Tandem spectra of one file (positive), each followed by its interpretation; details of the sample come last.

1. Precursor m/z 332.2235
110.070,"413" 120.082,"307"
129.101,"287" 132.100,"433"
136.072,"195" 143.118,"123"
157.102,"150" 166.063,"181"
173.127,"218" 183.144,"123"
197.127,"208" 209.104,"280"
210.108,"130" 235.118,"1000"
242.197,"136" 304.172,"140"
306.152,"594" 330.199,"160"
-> Ion formula probably C20H30NO3+. The call may need more than this one scan. Some main peaks are unassigned, so the spectrum may be mixed. Eluted at 16.3 min.

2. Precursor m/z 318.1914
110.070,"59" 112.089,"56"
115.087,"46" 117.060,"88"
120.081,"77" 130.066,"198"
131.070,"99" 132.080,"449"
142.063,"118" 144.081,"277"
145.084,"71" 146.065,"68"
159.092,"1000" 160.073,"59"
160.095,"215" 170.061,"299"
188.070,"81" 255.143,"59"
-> Ion formula probably C15H28NO6+. The call may need more than this one scan. Estimated probability 0.60. Eluted at 17.7 min.
Annotated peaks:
170.061 C11H8NO+

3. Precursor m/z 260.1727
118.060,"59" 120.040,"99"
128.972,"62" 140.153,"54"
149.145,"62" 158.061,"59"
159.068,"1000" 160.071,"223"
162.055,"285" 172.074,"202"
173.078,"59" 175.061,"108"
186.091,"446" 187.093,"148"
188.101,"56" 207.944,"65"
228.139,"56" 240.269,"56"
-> Likely calcium adduct ion: CaC15H26N+. Estimated probability 0.70. Eluted at 26.3 min.

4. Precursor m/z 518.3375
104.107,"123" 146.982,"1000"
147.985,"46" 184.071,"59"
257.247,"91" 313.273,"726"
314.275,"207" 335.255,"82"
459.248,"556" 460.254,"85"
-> Ion formula probably C23H52NO9S+. The call may need more than this one scan. Eluted at 31.7 min.

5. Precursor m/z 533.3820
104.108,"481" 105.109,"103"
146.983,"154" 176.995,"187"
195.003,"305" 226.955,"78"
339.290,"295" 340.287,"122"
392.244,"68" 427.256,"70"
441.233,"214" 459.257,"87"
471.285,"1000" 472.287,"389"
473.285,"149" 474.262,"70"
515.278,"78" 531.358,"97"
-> Ion formula probably C30H54NaO6+. The call may need more than this one scan. Eluted at 34.1 min.

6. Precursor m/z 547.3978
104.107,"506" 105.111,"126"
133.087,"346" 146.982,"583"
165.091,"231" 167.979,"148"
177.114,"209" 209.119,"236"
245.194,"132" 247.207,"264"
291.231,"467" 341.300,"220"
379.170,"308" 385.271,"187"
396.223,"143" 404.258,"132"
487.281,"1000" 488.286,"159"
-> Ion formula probably C28H55N2O8+. The call may need more than this one scan. Eluted at 36.3 min.

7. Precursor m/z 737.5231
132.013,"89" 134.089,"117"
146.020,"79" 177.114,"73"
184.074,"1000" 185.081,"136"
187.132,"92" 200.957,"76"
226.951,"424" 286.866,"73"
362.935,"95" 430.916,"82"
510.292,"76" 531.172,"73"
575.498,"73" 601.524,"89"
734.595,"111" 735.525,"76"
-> Ion formula probably C41H74N2O7P+. Estimated probability 0.58. Eluted at 37.8 min.
Annotated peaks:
510.292 C27H45NO6P+
187.132 C10H19O3+
185.081 C9H13O4+
146.020 CH9NO5P+

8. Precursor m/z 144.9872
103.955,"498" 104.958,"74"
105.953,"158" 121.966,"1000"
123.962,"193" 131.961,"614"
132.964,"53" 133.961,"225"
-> Likely inorganic or metal-containing ion. Estimated probability 0.80. Eluted at 38.5 min.

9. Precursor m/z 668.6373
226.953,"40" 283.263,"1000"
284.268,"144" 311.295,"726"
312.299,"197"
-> Ion formula probably C45H82NO2+. Estimated probability 0.59. Eluted at 38.6 min.
Annotated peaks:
311.295 C20H39O2+
283.263 C18H35O2+
Candidates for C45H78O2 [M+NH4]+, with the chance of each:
CCCCCC=CCC=CCCCCCCCC(=O)OC1CCC2(C)C(CCC3C2CCC2(C)C(C(C)CCCC(C)C)CCC32)C1 0.28
CCCCCCC=CCCCCCCCC(=O)OC1CCC2(C)C(=CCC3C2CCC2(C)C(C(C)CCC(CC)C(C)C)CCC32)C1 0.11
CCCCCCCCCCCCCCCCC(=O)OC1CCC2(C)C(=CCC3C2CCC2(C)C(C(C)C=CC(C)C(C)C)CCC32)C1 0.06
something else 0.55

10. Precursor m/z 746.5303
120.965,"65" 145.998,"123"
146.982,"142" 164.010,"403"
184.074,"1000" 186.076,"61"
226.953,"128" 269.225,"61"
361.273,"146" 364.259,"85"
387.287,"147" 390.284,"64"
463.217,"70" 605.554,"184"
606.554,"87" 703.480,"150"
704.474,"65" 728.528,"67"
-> A weak lead: PC 32:2;O, C40H76NO9P, [M+H]+. Estimated probability 0.58. Eluted at 41.8 min.
Annotated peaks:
728.528 C40H75NO8P+
605.554 C39H73O4+
390.284 C20H40NO6+
387.287 C25H39O3+
361.273 C23H37O3+
269.225 C20H29+
164.010 C4H7NO4P+
146.982 C4H4O4P+
145.998 C4H5NO3P+

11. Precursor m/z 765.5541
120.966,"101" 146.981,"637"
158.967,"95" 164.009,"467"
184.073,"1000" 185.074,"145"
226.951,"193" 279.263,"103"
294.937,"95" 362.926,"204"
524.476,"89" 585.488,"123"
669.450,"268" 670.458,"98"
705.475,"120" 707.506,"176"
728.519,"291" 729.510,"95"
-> Likely formula C43H77N2O7P ([M+H]+, ion C43H78N2O7P+). Estimated probability 0.75. Eluted at 42.5 min.
Annotated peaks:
705.475 C41H70O7P+
670.458 C40H65NO5P+
524.476 C36H62NO+
164.009 C4H7NO4P+
158.967 CH4O7P+

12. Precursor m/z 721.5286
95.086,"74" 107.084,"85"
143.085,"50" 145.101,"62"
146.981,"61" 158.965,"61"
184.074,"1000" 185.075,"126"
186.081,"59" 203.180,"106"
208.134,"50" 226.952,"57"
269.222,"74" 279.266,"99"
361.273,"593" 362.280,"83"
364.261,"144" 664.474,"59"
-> Ion formula probably C41H74N2O6P+. Likely class: Sphingolipids. Estimated probability 0.88. Eluted at 42.7 min.
Annotated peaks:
664.474 C38H67NO6P+
279.266 C19H35O+
269.222 C15H29N2O2+
208.134 C12H18NO2+
203.180 C15H23+
145.101 C11H13+
143.085 C11H11+
107.084 C8H11+
95.086 C7H11+

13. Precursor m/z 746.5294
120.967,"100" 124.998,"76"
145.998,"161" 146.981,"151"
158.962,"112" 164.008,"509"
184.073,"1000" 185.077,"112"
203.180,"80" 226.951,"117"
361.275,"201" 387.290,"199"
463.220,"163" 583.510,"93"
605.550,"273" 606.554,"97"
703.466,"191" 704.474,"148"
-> A weak lead: PC 32:2;O, C40H76NO9P, [M+H]+. Estimated probability 0.58. Eluted at 45.7 min.
Annotated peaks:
605.550 C39H73O4+
583.510 C39H67O3+
387.290 C25H39O3+
203.180 C15H23+
164.008 C4H7NO4P+
124.998 C2H6O4P+
120.967 C2H2O4P+

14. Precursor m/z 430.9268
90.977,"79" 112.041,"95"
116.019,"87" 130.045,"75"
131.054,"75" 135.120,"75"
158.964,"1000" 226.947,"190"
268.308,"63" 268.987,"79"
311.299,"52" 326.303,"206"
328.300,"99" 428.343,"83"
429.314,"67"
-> Likely inorganic or metal-containing ion. Estimated probability 0.80. Eluted at 46.6 min.

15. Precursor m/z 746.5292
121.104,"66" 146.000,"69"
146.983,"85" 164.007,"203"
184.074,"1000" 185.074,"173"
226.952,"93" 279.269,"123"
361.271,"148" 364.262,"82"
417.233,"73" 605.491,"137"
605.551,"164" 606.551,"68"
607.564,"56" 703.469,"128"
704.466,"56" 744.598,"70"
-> A weak lead: PC 32:2;O, C40H76NO9P, [M+H]+. Estimated probability 0.58. Eluted at 46.7 min.
Annotated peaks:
607.564 C39H75O4+
605.551 C39H73O4+
361.271 C23H37O3+
279.269 C19H35O+
146.983 C4H4O4P+
146.000 C4H5NO3P+

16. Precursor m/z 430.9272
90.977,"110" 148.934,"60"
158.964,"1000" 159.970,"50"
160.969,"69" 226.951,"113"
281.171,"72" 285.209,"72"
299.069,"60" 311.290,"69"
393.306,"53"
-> Likely inorganic or metal-containing ion. This scan alone may not settle the call. Estimated probability 0.75. Eluted at 49.9 min.

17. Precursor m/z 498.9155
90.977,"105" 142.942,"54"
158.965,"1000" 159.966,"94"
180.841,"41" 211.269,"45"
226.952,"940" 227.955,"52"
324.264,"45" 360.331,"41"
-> Likely inorganic or metal-containing ion. Estimated probability 0.80. Eluted at 50.0 min.

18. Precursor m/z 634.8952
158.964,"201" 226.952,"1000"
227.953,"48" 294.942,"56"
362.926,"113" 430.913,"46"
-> Likely inorganic or metal-containing ion. Estimated probability 0.80. Eluted at 50.2 min.

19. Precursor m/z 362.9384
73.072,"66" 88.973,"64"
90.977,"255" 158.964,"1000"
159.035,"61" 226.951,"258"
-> Likely inorganic or metal-containing ion. Estimated probability 0.80. Eluted at 50.3 min.

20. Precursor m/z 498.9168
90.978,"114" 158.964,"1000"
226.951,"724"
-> Likely inorganic or metal-containing ion. Estimated probability 0.80. Eluted at 50.4 min.

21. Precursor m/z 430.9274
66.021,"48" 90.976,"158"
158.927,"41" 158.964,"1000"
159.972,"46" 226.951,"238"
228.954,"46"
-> Likely inorganic or metal-containing ion. Estimated probability 0.80. Eluted at 50.4 min.

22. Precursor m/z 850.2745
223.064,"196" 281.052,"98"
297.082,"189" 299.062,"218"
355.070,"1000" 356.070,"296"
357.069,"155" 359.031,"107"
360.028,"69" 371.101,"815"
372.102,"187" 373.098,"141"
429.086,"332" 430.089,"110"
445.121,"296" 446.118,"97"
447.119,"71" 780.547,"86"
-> Likely siloxane background ion. Estimated probability 0.95. Eluted at 50.6 min.

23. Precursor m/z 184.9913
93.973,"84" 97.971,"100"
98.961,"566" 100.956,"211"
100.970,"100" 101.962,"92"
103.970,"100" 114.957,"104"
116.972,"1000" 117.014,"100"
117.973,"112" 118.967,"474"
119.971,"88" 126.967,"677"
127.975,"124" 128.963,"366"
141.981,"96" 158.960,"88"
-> Likely inorganic or metal-containing ion. Estimated probability 0.80. Eluted at 51.1 min.

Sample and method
Source: Homo sapiens
Mass spectrometer: maXis
Study design: Sputum samples from people with cystic fibrosis are compared with samples from non-CF (healthy) individuals by LC-MS/MS on a maXis instrument. The design supports a comparison of disease groups.
Material: sputum
Method: maXis instrument, HPLC
Clinical group: cystic fibrosis
Project: CF sputum HPLC CF v non-CF maxis
